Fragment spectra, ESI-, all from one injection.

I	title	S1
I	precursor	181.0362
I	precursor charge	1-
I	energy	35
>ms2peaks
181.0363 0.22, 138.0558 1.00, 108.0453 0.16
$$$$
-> C6H5N4O3-; most likely C6H6N4O3 as [M-H]-. No structure assigned. Much of the strong signal is not assigned to this ion. Retention time: 114 s.

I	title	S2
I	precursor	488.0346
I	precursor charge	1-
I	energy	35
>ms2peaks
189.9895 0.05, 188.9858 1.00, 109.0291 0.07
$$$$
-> Likely inorganic or metal-containing ion. Retention time: 114 s.

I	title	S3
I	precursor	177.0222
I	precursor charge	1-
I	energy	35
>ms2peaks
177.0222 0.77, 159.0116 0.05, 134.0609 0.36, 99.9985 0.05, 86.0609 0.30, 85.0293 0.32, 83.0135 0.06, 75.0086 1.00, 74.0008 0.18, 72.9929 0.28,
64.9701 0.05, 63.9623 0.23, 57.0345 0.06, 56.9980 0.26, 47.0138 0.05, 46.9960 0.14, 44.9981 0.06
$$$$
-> [M-H]- of C6H10O4S; best candidate, uncertain: 2,3-dihydroxy-5-methylthio-4-pentenoic acid, CSC=CC(O)C(O)C(=O)O. Retention time: 121 s.
Structure candidates for C6H10O4S [M-H]-, most likely first: 2,3-dihydroxy-5-methylthio-4-pentenoic acid, CSC=CC(O)C(O)C(=O)O 52% | 3-hydroxy-5-methylsulfanyloxolane-2-carboxylic acid, CSC1CC(O)C(C(=O)O)O1 5% | something else 43%
Peak assignments: 177.0222 C6H9O4S- precursor | 159.0116 C6H7O3S- loss of H2O | 85.0293 C4H5O2- loss of C2H4O2S | 83.0135 C4H3O2- loss of C2H6O2S | 75.0086 C2H3O3- | 72.9929 C2HO3- | 64.9701 HO2S- | 57.0345 C3H5O- | 56.9980 C2HO2- | 47.0138 CH3O2- | 46.9960 CH3S- | 44.9981 CHO2-

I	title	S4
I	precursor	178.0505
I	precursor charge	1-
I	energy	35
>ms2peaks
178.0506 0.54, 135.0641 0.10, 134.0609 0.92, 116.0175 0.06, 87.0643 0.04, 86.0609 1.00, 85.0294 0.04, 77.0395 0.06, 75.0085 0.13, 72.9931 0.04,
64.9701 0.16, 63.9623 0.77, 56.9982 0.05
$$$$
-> [M-H]- of C9H9NO3; best candidate, uncertain: Hippuric acid, O=C(O)CNC(=O)c1ccccc1. Retention time: 123 s.

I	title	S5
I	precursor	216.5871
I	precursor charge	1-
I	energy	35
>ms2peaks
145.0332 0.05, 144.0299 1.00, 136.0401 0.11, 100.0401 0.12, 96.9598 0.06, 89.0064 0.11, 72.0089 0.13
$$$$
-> No confident match or formula. Retention time: 124 s.

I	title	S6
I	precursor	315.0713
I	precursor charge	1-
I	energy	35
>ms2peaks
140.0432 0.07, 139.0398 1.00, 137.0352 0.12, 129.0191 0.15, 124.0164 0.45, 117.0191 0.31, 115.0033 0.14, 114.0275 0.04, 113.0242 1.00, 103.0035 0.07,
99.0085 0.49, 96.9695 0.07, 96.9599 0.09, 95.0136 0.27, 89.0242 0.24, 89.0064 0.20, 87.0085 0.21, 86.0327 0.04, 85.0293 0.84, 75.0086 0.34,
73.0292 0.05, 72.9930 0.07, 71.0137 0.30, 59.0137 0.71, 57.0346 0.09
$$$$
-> Tentatively COc1cccc(OC2OC(C(=O)O)C(O)C(O)C2O)c1O or a related isomer (C13H16O9, [M-H]-). Likely class: Organooxygen compounds. Retention time: 124 s.
Peak assignments: 139.0398 C7H7O3- | 129.0191 C5H5O4- | 124.0164 C6H4O3-• | 117.0191 C4H5O4- | 115.0033 C4H3O4- | 113.0242 C5H5O3- | 103.0035 C3H3O4- | 99.0085 C4H3O3- | 95.0136 C5H3O2- | 89.0242 C3H5O3- | 87.0085 C3H3O3- | 85.0293 C4H5O2- | 75.0086 C2H3O3- | 73.0292 C3H5O2- | 72.9930 C2HO3- | 71.0137 C3H3O2- | 59.0137 C2H3O2- | 57.0346 C3H5O-

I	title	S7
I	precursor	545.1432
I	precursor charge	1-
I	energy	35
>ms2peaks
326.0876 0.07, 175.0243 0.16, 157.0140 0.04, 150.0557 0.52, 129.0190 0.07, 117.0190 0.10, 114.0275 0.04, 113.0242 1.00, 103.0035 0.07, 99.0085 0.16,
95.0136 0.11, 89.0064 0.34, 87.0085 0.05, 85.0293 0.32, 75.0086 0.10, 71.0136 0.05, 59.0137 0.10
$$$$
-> Fragments with one fitting formula: 129.0190 C5H5O4-, 117.0190 C4H5O4-, 113.0242 C5H5O3-, 103.0035 C3H3O4-, 99.0085 C4H3O3-, 95.0136 C5H3O2-, 87.0085 C3H3O3-, 85.0293 C4H5O2-, 75.0086 C2H3O3-, 59.0137 C2H3O2-. Possible markers: 113.0242 (hexuronic acid or hexose fragment). Candidate ion formulas, none certain: C22H29N2O12S- 0.48. Retention time: 126 s.

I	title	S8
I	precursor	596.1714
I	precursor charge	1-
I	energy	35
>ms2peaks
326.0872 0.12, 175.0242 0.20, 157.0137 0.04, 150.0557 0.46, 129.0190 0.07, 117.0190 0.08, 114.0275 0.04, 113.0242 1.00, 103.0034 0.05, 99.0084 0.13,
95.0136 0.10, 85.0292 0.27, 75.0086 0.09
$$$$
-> Candidate ion formulas, none certain: C25H30N3O14- 0.80. The first would be C25H31N3O14 as [M-H]-. Under C25H30N3O14-: fragment formulas: 326.0872 C14H16NO8-, 175.0242 C6H7O6-, 157.0137 C6H5O5-, 150.0557 C8H8NO2-, 129.0190 C5H5O4-, 117.0190 C4H5O4-, 113.0242 C5H5O3-, 103.0034 C3H3O4-, 99.0084 C4H3O3-, 95.0136 C5H3O2-, 85.0292 C4H5O2-, 75.0086 C2H3O3-. Retention time: 129 s.

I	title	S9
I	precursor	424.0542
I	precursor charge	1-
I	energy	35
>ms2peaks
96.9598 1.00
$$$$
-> Best ion formula, uncertain: C14H18NO12S-. Retention time: 129 s.
Structure candidates for C14H19NO12S [M-H]-, most likely first: Cc1ncc(COS(=O)(=O)O)c(CO)c1OC1OC(C(=O)O)C(O)C(O)C1O (in silico) 7% | Cc1ncc(CO)c(COS(=O)(=O)O)c1OC1OC(C(=O)O)C(O)C(O)C1O (in silico) 3% | Cc1ncc(COS(=O)(=O)O)c(COC2OC(C(=O)O)C(O)C(O)C2O)c1O (in silico) 3% | something else 87%
Peak assignments: 96.9598 HO4S-

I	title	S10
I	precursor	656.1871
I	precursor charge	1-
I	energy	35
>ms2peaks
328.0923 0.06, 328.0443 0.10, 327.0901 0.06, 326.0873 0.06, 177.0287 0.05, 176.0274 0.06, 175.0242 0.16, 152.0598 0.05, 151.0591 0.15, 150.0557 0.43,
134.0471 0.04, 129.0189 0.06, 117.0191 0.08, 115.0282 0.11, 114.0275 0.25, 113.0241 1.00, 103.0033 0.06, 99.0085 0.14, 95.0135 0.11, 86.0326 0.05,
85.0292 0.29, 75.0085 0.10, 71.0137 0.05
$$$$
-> Fragments with one fitting formula: 129.0189 C5H5O4-, 117.0191 C4H5O4-, 113.0241 C5H5O3-, 103.0033 C3H3O4-, 99.0085 C4H3O3-, 95.0135 C5H3O2-, 85.0292 C4H5O2-, 75.0085 C2H3O3-. Possible markers: 113.0241 (hexuronic acid or hexose fragment). Retention time: 129 s.

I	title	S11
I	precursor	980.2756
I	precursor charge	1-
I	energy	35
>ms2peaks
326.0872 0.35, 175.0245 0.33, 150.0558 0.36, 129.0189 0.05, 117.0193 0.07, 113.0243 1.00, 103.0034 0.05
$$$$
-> Fragments with one fitting formula: 117.0193 C4H5O4-, 113.0243 C5H5O3-. Possible markers: 113.0243 (hexuronic acid or hexose fragment). Retention time: 132 s.

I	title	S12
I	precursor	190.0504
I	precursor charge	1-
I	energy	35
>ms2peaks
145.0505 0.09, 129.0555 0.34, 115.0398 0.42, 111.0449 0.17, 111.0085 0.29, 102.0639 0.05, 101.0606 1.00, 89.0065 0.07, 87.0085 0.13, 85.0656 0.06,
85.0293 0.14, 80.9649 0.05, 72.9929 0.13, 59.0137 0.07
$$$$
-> Fragments with one fitting formula: 111.0449 C6H7O2-, 111.0085 C5H3O3-, 59.0137 C2H3O2-. The spectrum may be mixed. Retention time: 144 s.

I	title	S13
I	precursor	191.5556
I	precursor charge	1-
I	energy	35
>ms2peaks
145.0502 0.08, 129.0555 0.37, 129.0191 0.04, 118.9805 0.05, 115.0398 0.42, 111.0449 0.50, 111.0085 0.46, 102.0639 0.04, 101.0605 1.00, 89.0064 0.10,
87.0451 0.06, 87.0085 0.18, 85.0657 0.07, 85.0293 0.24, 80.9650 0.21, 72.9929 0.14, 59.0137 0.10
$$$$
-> Not annotated. Retention time: 145 s.

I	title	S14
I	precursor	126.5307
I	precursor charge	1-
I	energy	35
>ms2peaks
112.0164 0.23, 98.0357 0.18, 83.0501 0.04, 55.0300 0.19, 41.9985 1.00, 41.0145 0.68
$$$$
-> Unknown. Retention time: 146 s.

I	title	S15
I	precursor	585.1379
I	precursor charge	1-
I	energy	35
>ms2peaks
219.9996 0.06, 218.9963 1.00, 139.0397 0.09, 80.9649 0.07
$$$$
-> Fragments with one fitting formula: 139.0397 C7H7O3-. Candidate ion formulas, none certain: C24H29N2O13S- 0.21; C31H23F2N4O4S- 0.19. Retention time: 146 s.

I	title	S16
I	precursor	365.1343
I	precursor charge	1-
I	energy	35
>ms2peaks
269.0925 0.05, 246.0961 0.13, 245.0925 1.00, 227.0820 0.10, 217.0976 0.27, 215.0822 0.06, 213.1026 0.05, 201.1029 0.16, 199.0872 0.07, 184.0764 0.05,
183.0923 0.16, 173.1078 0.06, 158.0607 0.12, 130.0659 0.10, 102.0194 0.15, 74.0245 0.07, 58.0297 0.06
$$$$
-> Tentatively Tryptophan 2-C-mannoside, NC(Cc1c(C2OC(CO)C(O)C(O)C2O)[nH]c2ccccc12)C(=O)O or a related isomer (C17H22N2O7, [M-H]-). Retention time: 147 s.
Structure candidates for C17H22N2O7 [M-H]-, most likely first: Tryptophan 2-C-mannoside, NC(Cc1c(C2OC(CO)C(O)C(O)C2O)[nH]c2ccccc12)C(=O)O 39% | O=C(O)C1Cc2c([nH]c3ccccc23)C(C(O)C(O)C(O)C(O)CO)N1 13% | something else 48%
Peak assignments: 269.0925 C15H13N2O3- loss of C2H8O4 | 245.0925 C13H13N2O3- | 227.0820 C13H11N2O2- | 217.0976 C12H13N2O2- | 215.0822 C12H11N2O2- | 213.1026 C13H13N2O- | 201.1029 C12H13N2O- | 199.0872 C12H11N2O- | 184.0764 C12H10NO- | 183.0923 C12H11N2- | 173.1078 C11H13N2- | 158.0607 C10H8NO- | 130.0659 C9H8N- | 102.0194 C3H4NO3- | 74.0245 C2H4NO2- | 58.0297 C2H4NO-

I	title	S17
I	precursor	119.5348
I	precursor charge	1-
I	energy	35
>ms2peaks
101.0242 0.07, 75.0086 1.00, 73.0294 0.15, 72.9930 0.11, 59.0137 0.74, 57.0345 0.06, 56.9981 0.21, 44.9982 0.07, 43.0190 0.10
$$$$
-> Unassigned. Retention time: 168 s.

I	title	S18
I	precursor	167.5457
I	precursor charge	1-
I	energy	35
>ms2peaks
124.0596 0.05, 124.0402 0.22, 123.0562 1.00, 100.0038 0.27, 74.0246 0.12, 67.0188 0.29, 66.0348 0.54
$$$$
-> No annotation. Retention time: 171 s.

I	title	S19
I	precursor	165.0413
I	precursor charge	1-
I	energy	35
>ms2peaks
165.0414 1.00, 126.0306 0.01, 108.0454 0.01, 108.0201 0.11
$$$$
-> Tentatively 1-Methylxanthine, Cn1c(=O)[nH]c2nc[nH]c2c1=O or a related isomer (C6H6N4O2, [M-H]-). Retention time: 174 s.
Structure candidates for C6H6N4O2 [M-H]-, most likely first: 1-Methylxanthine, Cn1c(=O)[nH]c2nc[nH]c2c1=O 29% | something else 71%
Peak assignments: 165.0414 C6H5N4O2- precursor | 126.0306 C4H4N3O2- loss of C2HN | 108.0201 C4H2N3O- loss of C2H3NO

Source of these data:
Mass spectrometer: Thermo Orbitrap Exploris 480
Study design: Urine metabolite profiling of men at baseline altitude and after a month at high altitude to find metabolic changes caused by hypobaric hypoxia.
Run details: run type: pooled QC; material: Urine; chromatography: Reversed phase; ACQUITY UPLC HSS C18 (100 x 2.1mm,1.8um)
Study: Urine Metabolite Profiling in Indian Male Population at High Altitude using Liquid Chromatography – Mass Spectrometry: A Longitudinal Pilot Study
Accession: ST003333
